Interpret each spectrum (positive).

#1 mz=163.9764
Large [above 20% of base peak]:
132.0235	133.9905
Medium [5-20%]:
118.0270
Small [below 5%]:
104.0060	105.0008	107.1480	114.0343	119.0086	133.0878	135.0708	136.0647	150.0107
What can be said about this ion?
Likely inorganic or metal-containing ion. A better scan would help confirm this. Confidence 0.75. Eluted at 974 s.

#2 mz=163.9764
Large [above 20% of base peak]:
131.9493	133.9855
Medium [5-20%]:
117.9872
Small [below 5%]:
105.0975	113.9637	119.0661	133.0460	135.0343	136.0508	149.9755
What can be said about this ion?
Likely inorganic or metal-containing ion. A better scan would help confirm this. Confidence 0.70. Eluted at 977 s.

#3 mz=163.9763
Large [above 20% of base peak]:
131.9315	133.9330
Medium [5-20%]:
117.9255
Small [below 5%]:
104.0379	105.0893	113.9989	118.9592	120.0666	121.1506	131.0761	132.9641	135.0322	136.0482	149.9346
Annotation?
Likely inorganic or metal-containing ion. A better scan would help confirm this. Confidence 0.73. Eluted at 975 s.

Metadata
Acquired on: LTQ Orbitrap Velos (Thermo Scientific)
Preparation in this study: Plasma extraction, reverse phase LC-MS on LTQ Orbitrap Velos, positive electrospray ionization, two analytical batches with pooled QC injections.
Run type: pooled QC
Title: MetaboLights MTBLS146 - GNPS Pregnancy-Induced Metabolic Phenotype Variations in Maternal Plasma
